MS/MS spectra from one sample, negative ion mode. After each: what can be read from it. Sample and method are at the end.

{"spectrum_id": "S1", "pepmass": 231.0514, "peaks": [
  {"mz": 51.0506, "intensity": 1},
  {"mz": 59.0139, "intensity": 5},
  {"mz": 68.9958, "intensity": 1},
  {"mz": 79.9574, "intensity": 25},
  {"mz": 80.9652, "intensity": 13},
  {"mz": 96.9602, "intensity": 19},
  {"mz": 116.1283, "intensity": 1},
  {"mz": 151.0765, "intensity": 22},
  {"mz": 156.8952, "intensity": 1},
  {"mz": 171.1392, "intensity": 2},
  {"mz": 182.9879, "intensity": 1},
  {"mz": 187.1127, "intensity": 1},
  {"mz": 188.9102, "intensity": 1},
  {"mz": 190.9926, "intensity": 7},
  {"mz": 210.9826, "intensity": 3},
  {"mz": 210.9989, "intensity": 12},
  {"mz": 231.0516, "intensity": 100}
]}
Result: Not annotated.

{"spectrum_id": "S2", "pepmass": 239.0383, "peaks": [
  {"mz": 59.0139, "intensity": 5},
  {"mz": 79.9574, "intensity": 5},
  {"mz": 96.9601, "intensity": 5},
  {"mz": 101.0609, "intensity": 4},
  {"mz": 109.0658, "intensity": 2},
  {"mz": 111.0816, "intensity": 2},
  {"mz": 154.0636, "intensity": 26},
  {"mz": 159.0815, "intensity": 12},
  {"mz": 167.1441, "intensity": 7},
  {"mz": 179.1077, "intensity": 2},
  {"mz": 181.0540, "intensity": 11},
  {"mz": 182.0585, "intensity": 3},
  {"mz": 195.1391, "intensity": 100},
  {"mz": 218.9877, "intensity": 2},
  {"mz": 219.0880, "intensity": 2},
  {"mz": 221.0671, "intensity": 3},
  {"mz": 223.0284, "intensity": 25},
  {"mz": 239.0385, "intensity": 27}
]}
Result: Mass differences fit SO3 to 159.0815.

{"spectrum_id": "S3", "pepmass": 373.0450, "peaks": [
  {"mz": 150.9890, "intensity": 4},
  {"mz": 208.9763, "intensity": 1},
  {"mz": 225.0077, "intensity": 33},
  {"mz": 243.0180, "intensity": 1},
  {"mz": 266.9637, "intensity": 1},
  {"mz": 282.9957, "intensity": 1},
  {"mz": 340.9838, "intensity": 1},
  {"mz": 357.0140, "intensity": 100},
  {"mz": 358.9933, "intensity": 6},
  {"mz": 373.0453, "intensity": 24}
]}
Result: Tentative formulas, best first: C15H18ClN2O3S2-, score 0.23; C14H18N2O4PS2-, score 0.08.

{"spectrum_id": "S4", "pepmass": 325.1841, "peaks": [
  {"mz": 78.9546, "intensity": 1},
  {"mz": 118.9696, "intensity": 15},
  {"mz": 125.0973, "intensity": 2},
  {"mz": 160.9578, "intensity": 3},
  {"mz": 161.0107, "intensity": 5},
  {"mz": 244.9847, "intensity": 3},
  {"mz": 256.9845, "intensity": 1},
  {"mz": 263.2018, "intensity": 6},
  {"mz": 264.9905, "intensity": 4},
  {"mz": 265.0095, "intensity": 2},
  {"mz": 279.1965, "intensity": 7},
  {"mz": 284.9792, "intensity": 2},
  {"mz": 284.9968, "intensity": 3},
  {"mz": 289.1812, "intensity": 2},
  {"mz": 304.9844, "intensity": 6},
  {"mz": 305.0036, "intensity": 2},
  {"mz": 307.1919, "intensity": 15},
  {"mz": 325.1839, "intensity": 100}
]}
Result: Best ion formula, uncertain: C18H29O3S-.

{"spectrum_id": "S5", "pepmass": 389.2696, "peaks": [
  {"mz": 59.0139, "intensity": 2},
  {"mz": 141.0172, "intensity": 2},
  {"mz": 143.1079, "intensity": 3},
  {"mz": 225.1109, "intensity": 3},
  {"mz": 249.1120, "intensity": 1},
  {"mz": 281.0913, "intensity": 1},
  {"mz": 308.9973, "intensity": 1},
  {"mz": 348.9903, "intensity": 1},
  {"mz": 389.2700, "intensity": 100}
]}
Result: Ion formula C24H37O4-; adduct and structure open.

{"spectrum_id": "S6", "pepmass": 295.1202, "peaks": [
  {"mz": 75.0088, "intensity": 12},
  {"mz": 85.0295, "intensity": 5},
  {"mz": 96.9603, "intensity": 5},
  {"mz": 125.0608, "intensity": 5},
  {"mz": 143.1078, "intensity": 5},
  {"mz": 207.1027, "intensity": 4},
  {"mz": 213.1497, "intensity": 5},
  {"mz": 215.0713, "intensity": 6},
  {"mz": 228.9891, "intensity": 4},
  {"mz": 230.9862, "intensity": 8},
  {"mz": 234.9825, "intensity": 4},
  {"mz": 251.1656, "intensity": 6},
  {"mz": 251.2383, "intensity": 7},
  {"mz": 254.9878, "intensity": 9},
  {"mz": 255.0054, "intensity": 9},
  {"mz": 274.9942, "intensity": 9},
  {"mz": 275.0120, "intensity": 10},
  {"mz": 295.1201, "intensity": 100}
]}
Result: No annotation.

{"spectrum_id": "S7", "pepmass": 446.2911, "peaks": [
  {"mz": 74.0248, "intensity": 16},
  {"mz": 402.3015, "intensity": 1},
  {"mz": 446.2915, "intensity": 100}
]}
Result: Best ion formula, uncertain: C26H40NO5-. Estimated probability 0.62.
Peak formulas, by exact mass: 74.0248 C2H4NO2-; 402.3015 C25H40NO3-; 446.2915 C26H40NO5- precursor
Ranked candidates for C26H41NO5 [M-H]-: 7-oxo-glycolithocholate, CC(CCC(=O)NCC(=O)O)C1CCC2C3C(=O)CC4CC(O)CCC4(C)C3CCC12C (21%); CC(CCC(=O)NCC(=O)O)C1CCC2C3CCC4CC(=O)CCC4(C)C3CC(O)C12C (in silico) (4%); something else (75%)

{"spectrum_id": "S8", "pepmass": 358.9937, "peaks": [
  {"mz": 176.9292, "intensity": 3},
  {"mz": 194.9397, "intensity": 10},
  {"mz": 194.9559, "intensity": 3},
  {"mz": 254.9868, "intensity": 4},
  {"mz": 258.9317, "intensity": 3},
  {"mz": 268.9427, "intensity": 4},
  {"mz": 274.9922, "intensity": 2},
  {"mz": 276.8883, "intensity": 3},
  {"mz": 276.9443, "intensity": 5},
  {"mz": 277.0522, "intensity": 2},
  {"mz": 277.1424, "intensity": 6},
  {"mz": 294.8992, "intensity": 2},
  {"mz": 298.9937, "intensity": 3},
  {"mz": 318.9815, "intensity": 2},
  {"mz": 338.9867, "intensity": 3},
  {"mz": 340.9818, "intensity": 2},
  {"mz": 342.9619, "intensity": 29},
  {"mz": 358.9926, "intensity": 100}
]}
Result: Likely inorganic or metal-containing ion. Estimated probability 0.65.
